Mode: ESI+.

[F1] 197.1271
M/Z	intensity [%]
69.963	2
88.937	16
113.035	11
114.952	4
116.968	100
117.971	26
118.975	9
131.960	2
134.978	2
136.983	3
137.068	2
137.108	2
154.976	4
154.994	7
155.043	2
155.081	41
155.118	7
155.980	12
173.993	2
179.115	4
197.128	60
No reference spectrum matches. No formula scored well. Losses from the precursor: C3H6 to 155.081. Fragments with one fitting formula: 113.035 C4H5N2O2+. tR 12.6 min.

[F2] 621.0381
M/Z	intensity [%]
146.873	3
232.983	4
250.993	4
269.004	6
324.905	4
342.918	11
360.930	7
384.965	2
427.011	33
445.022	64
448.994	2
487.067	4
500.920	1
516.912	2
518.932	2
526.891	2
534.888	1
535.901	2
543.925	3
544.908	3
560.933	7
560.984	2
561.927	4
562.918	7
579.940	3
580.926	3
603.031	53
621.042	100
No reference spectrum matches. No formula scored well. tR 12.7 min.

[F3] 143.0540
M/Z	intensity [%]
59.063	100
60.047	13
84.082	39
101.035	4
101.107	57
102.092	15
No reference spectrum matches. No formula scored well. tR 13.1 min.

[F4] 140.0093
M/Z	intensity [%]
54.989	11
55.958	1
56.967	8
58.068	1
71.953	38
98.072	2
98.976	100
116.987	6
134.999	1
Likely inorganic or metal-containing ion. tR 13.3 min.

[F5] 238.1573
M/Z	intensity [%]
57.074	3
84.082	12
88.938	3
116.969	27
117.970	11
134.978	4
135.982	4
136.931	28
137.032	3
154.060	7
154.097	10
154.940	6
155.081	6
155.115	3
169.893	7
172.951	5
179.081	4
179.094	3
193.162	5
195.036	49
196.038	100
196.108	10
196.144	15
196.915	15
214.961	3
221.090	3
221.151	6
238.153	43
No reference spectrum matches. No formula scored well. Fragments with one fitting formula: 84.082 C5H10N+. tR 13.4 min.

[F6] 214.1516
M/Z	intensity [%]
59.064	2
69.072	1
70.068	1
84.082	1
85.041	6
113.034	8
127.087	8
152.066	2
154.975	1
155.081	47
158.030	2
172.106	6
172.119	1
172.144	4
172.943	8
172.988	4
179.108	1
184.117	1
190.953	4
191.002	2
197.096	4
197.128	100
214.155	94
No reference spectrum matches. No formula scored well. tR 13.7 min.

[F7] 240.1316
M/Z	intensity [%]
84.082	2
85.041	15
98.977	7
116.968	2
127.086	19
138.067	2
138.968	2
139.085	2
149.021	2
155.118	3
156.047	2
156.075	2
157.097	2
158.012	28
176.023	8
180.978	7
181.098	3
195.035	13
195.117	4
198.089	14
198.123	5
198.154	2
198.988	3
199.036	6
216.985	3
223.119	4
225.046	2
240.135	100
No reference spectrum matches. No formula scored well. Fragments with one fitting formula: 155.118 C8H15N2O+, 84.082 C5H10N+. tR 13.8 min.

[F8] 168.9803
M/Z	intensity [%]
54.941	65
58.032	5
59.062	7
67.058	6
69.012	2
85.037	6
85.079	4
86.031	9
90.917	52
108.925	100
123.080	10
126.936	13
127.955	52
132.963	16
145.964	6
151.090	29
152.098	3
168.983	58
Likely inorganic or metal-containing ion. tR 13.8 min.

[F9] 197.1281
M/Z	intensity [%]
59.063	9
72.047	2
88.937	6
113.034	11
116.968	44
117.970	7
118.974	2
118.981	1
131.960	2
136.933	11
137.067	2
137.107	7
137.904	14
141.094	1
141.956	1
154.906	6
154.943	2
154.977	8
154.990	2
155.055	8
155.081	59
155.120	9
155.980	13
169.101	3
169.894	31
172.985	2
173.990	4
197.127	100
Ion C10H17N2O2+, likely [M+H]+ of C10H16N2O2; structure open. tR 13.9 min.

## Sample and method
Organism or sample type: Rattus norvegicus
Preparation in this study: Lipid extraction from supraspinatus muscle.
Setting: right shoulder
Time: 0 days after surgery
Material: supraspinatus muscle
Health: rotator cuff tear
Project: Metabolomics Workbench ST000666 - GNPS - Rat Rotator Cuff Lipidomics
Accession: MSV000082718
